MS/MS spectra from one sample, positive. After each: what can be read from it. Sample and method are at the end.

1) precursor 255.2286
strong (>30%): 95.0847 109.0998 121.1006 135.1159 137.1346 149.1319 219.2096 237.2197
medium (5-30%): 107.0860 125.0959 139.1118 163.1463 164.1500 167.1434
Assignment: Ion formula probably C16H31O2+. Retention 7.1 min.
Peak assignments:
- 237.2197 C16H29O+ (H2O lost)
- 219.2096 C16H27+ (2 H2O lost)
- 167.1434 C11H19O+ (C5H12O lost)
- 139.1118 C9H15O+
- 135.1159 C10H15+
- 125.0959 C8H13O+
- 121.1006 C9H13+
- 109.0998 C8H13+
- 107.0860 C8H11+
- 95.0847 C7H11+

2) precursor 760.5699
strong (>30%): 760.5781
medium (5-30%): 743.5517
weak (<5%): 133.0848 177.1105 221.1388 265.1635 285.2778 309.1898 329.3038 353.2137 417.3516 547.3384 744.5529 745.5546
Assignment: Tentatively CCCCCCCCCCCCCCOCCOCCOCCOCCOCCOCCOCCOCCOCCOCCOCCOCCO or a related isomer (C38H78O13, [M+NH4]+). Retention 7.2 min.
Peak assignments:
- 760.5781 C38H82NO13+ (precursor)
- 743.5517 C38H79O13+ (NH3 lost)
- 353.2137 C16H33O8+
- 329.3038 C20H41O3+
- 309.1898 C14H29O7+
- 285.2778 C18H37O2+
- 265.1635 C12H25O6+
- 221.1388 C10H21O5+
- 177.1105 C8H17O4+
- 133.0848 C6H13O3+
Structure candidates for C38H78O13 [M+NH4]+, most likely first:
- CCCCCCCCCCCCCCOCCOCCOCCOCCOCCOCCOCCOCCOCCOCCOCCOCCO, p=53%
- something else, p=47%

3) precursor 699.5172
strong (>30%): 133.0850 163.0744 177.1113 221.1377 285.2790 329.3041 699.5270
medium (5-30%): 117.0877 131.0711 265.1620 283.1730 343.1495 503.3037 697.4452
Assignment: Ion formula probably C36H75O12+. This ion alone may not settle the call. Retention 7.2 min.
Peak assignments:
- 699.5270 C36H75O12+ (precursor)
- 503.3037 C22H47O12+
- 329.3041 C20H41O3+
- 285.2790 C18H37O2+
- 283.1730 C12H27O7+
- 265.1620 C12H25O6+
- 221.1377 C10H21O5+
- 177.1113 C8H17O4+
- 163.0744 C10H11O2+
- 133.0850 C6H13O3+
- 131.0711 C6H11O3+

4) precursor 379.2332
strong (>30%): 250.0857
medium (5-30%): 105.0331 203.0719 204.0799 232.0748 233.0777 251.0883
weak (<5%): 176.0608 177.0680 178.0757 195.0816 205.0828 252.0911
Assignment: Likely Octocrylene, CCCCC(CC)COC(=O)C(C#N)=C(c1ccccc1)c1ccccc1 (C24H27NO2, [M+NH4]+). Retention 7.3 min.
Peak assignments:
- 250.0857 C16H12NO2+ from *OC(=O)C(C#N)=C(c1ccccc1)c1ccccc1
- 204.0799 C15H10N+ from *C(C#N)=C(c1ccccc1)c1ccccc1
- 177.0680 C14H9+
- 105.0331 C7H5O+
Structure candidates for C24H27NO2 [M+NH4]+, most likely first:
- Octocrylene, CCCCC(CC)COC(=O)C(C#N)=C(c1ccccc1)c1ccccc1, p=78%
- octan-2-yl 2-cyano-3,3-diphenylprop-2-enoate, CCCCCCC(C)OC(=O)C(C#N)=C(c1ccccc1)c1ccccc1, p=4%
- something else, p=18%

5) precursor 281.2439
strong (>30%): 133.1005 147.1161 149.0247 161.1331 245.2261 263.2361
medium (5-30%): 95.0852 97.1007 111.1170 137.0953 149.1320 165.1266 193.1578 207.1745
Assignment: Ion formula probably C18H33O2+. Retention 7.3 min.
Peak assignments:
- 263.2361 C18H31O+ (H2O lost)
- 245.2261 C18H29+ (2 H2O lost)
- 207.1745 C14H23O+ (C4H10O lost)
- 193.1578 C13H21O+ (C5H12O lost)
- 165.1266 C11H17O+
- 149.1320 C11H17+
- 147.1161 C11H15+
- 137.0953 C9H13O+
- 133.1005 C10H13+
- 111.1170 C8H15+
- 97.1007 C7H13+
- 95.0852 C7H11+

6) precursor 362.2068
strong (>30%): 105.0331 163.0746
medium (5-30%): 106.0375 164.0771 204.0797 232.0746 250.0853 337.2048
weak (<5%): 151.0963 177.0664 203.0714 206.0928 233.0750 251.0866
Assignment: Likely Octocrylene, CCCCC(CC)COC(=O)C(C#N)=C(c1ccccc1)c1ccccc1 (C24H27NO2, [M+H]+). Retention 7.3 min.
Peak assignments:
- 250.0853 C16H12NO2+ from *OC(=O)C(C#N)=C(c1ccccc1)c1ccccc1
- 232.0746 C16H10NO+ from *C(=O)C(C#N)=C(c1ccccc1)c1ccccc1
- 204.0797 C15H10N+ from *C(C#N)=C(c1ccccc1)c1ccccc1
- 163.0746 C10H11O2+
- 105.0331 C7H5O+
Structure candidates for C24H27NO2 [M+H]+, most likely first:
- Octocrylene, CCCCC(CC)COC(=O)C(C#N)=C(c1ccccc1)c1ccccc1, p=78%
- octan-2-yl 2-cyano-3,3-diphenylprop-2-enoate, CCCCCCC(C)OC(=O)C(C#N)=C(c1ccccc1)c1ccccc1, p=7%
- octyl 2-cyano-3,3-diphenylprop-2-enoate, CCCCCCCCOC(=O)C(C#N)=C(c1ccccc1)c1ccccc1, p=5%
- something else, p=10%

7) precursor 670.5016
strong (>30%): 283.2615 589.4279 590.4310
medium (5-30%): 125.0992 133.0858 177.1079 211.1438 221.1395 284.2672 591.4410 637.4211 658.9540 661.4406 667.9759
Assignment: Likely formula C34H68O11 ([M+NH4]+, ion C34H72NO11+). A better scan would help confirm this. Retention 7.6 min.
Peak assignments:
- 591.4410 C32H63O9+ (C2H9NO2 lost)
- 589.4279 C32H61O9+ (C2H11NO2 lost)
- 283.2615 C18H35O2+
- 133.0858 C6H13O3+
Structure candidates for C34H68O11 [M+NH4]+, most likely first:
- CCCCCCCCCCCCCCCC(=O)OCCOCCOCCOCCOCCOCCOCCOCCOCCO, p=49%
- something else, p=51%

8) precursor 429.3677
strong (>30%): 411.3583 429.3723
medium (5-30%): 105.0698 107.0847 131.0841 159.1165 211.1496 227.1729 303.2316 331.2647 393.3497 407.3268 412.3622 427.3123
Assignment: Ion formula probably C29H49O2+. A better scan would help confirm this. Retention 7.6 min.

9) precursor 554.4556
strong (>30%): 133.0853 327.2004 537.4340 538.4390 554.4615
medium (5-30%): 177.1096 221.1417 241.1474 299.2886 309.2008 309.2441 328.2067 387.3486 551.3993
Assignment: Likely formula C29H60O8 ([M+NH4]+, ion C29H64NO8+). A better scan would help confirm this. Retention 7.7 min.
Peak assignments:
- 554.4615 C29H64NO8+ (precursor)
- 537.4340 C29H61O8+ (NH3 lost)
- 327.2004 C14H31O8+
Structure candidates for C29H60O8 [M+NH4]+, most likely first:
- CCCCCCCCCCCCCCCOCCOCCOCCOCCOCCOCCOCCO, p=46%
- something else, p=54%

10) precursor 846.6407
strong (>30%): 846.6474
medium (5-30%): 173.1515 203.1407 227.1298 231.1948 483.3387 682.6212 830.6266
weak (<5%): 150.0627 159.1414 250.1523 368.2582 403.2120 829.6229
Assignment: Ion formula probably C43H92NO14+. A better scan would help confirm this. Retention 7.7 min.
Peak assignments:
- 846.6474 C43H92NO14+ (precursor)
- 829.6229 C43H89O14+ (NH3 lost)
- 231.1948 C13H27O3+
- 203.1407 C14H19O+
- 173.1515 C10H21O2+

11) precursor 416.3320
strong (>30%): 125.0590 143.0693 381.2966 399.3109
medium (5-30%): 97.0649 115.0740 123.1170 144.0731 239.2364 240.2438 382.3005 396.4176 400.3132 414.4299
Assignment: Ion formula probably C23H46NO5+. A better scan would help confirm this. Retention 7.8 min.
Peak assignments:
- 399.3109 C23H43O5+ (NH3 lost)
- 381.2966 C23H41O4+ (H2O + NH3 lost)
- 239.2364 C16H31O+
- 143.0693 C7H11O3+
- 125.0590 C7H9O2+
- 123.1170 C9H15+
- 115.0740 C6H11O2+
- 97.0649 C6H9O+

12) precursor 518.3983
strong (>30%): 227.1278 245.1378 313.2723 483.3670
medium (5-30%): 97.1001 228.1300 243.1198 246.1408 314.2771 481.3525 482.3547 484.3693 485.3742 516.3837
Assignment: Ion formula probably C28H56NO7+. Retention 7.8 min.
Peak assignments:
- 483.3670 C28H51O6+ (H2O + NH3 lost)
- 313.2723 C19H37O3+
- 245.1378 C12H21O5+
- 243.1198 C12H19O5+
- 227.1278 C12H19O4+
- 97.1001 C7H13+

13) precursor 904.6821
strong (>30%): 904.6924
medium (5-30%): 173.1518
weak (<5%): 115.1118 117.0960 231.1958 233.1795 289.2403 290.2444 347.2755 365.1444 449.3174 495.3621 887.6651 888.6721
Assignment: Ion formula probably C46H98NO15+. This ion alone may not settle the call. Retention 7.9 min.
Peak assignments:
- 904.6924 C46H98NO15+ (precursor)
- 887.6651 C46H95O15+ (NH3 lost)
- 449.3174 C34H41+
- 365.1444 C15H25O10+
- 347.2755 C19H39O5+
- 290.2444 C19H32NO+
- 231.1958 C13H27O3+
- 173.1518 C10H21O2+
- 115.1118 C7H15O+

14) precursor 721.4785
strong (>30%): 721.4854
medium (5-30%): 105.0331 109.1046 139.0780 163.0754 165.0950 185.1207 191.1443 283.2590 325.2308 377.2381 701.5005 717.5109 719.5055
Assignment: Ion formula probably C36H74KO11+. This ion alone may not settle the call. Retention 7.9 min.

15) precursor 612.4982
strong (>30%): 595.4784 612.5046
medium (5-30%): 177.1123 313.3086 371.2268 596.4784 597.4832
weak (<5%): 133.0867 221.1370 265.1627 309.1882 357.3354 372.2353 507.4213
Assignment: Tentatively CCCCCCCCCCCCCCCCOCCOCCOCCOCCOCCOCCOCCOCCO or a related isomer (C32H66O9, [M+NH4]+). Class: Organooxygen compounds. Retention 7.9 min.
Peak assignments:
- 612.5046 C32H70NO9+ (precursor)
- 595.4784 C32H67O9+ (NH3 lost)
- 507.4213 C28H59O7+
- 371.2268 C16H35O9+
- 313.3086 C20H41O2+
- 309.1882 C14H29O7+
- 265.1627 C12H25O6+
Structure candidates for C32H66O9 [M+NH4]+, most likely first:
- CCCCCCCCCCCCCCCCOCCOCCOCCOCCOCCOCCOCCOCCO, p=56%
- something else, p=44%

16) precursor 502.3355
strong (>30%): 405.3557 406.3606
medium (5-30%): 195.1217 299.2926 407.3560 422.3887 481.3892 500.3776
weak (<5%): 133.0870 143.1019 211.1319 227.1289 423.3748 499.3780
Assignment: Likely formula C23H48O8S ([M+NH4]+, ion C23H52NO8S+). A better scan would help confirm this. Retention 8.0 min.
Peak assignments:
- 405.3557 C23H49O5+ (H3NO3S lost)
- 299.2926 C19H39O2+
- 211.1319 C12H19O3+
- 195.1217 C8H19O5+
Structure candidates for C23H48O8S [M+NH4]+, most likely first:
- CCCCCCCCCCCCCCCOCCOCCOCCOCCOS(=O)(=O)O, p=44%
- something else, p=56%

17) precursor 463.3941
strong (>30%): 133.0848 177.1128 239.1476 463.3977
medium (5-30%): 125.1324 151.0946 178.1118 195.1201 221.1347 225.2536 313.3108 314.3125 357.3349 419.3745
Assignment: Ion formula probably C26H55O6+. A better scan would help confirm this. Retention 8.0 min.
Peak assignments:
- 463.3977 C26H55O6+ (precursor)
- 419.3745 C24H51O5+ (C2H4O lost)
- 357.3349 C22H45O3+
- 313.3108 C20H41O2+
- 239.1476 C10H23O6+
- 221.1347 C10H21O5+
- 195.1201 C8H19O5+
- 151.0946 C6H15O4+
- 125.1324 C9H17+
Structure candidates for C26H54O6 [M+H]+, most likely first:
- 2-[2-[2-[2-(2-hexadecoxyethoxy)ethoxy]ethoxy]ethoxy]ethanol, CCCCCCCCCCCCCCCCOCCOCCOCCOCCOCCO, p=28%
- CCCCCCCCC(CCCCCC)COCCOCCOCCOCCOCCO, p=4%
- CCCCCCCCCCOCCOCCOCCOCCOCCOCCCCCC, p=4%
- CCCCCCCCCCCCCC(CC)OCCOCCOCCOCCOCCO, p=3%
- CCCCCCCCOCCOCCOCCOCCOCCOCCCCCCCC, p=3%
- something else, p=58%

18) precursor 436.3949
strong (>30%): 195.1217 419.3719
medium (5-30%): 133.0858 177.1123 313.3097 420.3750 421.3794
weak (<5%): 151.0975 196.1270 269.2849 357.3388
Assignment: Tentatively 2-[2-[2-(2-hexadecoxyethoxy)ethoxy]ethoxy]ethanol, CCCCCCCCCCCCCCCCOCCOCCOCCOCCO or a related isomer (C24H50O5, [M+NH4]+). Retention 8.1 min.
Peak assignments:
- 419.3719 C24H51O5+ (NH3 lost)
- 195.1217 C8H19O5+
Structure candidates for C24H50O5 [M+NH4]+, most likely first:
- 2-[2-[2-(2-hexadecoxyethoxy)ethoxy]ethoxy]ethanol, CCCCCCCCCCCCCCCCOCCOCCOCCOCCO, p=54%
- something else, p=46%

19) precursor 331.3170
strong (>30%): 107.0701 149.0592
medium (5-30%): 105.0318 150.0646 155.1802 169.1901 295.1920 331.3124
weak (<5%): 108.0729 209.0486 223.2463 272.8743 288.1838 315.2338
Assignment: Ion formula probably C20H43O3+. This ion alone may not settle the call. Retention 8.1 min.

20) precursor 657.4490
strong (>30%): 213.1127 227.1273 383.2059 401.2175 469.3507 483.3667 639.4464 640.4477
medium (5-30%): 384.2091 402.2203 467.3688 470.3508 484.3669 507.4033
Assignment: Ion formula probably C36H65O10+. Retention 8.1 min.
Peak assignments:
- 639.4464 C36H63O9+ (H2O lost)
- 507.4033 C31H55O5+
- 483.3667 C28H51O6+
- 469.3507 C27H49O6+
- 467.3688 C28H51O5+
- 401.2175 C20H33O8+
- 383.2059 C20H31O7+
- 227.1273 C12H19O4+
- 213.1127 C11H17O4+

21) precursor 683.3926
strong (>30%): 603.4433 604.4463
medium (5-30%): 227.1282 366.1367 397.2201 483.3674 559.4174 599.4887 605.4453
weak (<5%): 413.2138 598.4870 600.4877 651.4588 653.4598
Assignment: Ion formula probably C31H64NaO12S+. A better scan would help confirm this. Retention 8.2 min.
Peak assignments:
- 603.4433 C31H64NaO9+ (SO3 lost)
- 559.4174 C29H60NaO8+
- 413.2138 C18H37O8S+
- 397.2201 C18H37O7S+
- 227.1282 C12H19O4+
Structure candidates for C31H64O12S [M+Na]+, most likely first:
- CCCCCCCCCCCCCCCOCCOCCOCCOCCOCCOCCOCCOCCOS(=O)(=O)O (in silico), p=12%
- something else, p=88%

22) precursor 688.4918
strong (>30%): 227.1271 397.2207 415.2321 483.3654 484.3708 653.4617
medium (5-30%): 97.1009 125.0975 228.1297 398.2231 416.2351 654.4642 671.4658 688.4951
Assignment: Ion formula probably C37H70NO10+. Retention 8.2 min.
Peak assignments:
- 688.4951 C37H70NO10+ (precursor)
- 671.4658 C37H67O10+ (NH3 lost)
- 653.4617 C37H65O9+ (H2O + NH3 lost)
- 483.3654 C28H51O6+
- 415.2321 C21H35O8+
- 227.1271 C12H19O4+
- 97.1009 C7H13+

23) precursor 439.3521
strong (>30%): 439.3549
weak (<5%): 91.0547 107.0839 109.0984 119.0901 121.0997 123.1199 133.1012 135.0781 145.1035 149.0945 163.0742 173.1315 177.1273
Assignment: Ion formula probably C30H47O2+. A better scan would help confirm this. Retention 8.3 min.
Peak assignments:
- 439.3549 C30H47O2+ (precursor)
- 177.1273 C12H17O+
- 173.1315 C13H17+
- 163.0742 C10H11O2+
- 149.0945 C10H13O+
- 135.0781 C9H11O+
- 133.1012 C10H13+
- 121.0997 C9H13+
- 107.0839 C8H11+
- 91.0547 C7H7+

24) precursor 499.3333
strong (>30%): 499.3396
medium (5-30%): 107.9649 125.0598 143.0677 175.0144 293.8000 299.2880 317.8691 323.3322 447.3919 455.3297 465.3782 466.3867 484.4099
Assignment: Ion formula probably C29H48NaO5+. This ion alone may not settle the call. Retention 9.3 min.

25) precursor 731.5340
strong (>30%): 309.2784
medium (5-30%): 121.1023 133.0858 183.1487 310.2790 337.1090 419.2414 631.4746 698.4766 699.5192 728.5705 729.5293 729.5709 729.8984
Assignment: Ion formula probably C42H76NaO8+. This ion alone may not settle the call. Retention 9.6 min.
Peak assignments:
- 699.5192 C41H72NaO7+ (CH4O lost)
- 419.2414 C22H36NaO6+
- 309.2784 C20H37O2+
- 121.1023 C9H13+

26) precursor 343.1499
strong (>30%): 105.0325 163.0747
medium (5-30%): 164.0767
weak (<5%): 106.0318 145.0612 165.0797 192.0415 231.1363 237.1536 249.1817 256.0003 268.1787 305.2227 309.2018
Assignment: Tentatively Di(propylene glycol) dibenzoate, CC(COCC(C)OC(=O)c1ccccc1)OC(=O)c1ccccc1 (C20H22O5, [M+H]+). A better scan would help confirm this. Retention 9.7 min.
Peak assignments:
- 163.0747 C10H11O2+
- 105.0325 C7H5O+
Structure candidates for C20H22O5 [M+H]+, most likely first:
- Di(propylene glycol) dibenzoate, CC(COCC(C)OC(=O)c1ccccc1)OC(=O)c1ccccc1, p=62%
- 3-(3-benzoyloxypropoxy)propyl benzoate, O=C(OCCCOCCCOC(=O)c1ccccc1)c1ccccc1, p=3%
- something else, p=35%

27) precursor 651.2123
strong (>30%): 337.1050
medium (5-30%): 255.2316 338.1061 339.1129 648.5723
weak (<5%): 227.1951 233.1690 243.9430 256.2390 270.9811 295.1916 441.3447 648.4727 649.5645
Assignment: Ion formula probably C36H36NaO10+. A better scan would help confirm this. Retention 9.8 min.
Peak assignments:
- 295.1916 C17H27O4+

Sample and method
Sample origin: Homo sapiens
Instrument: maXis
This injection: material: skin swab
Study: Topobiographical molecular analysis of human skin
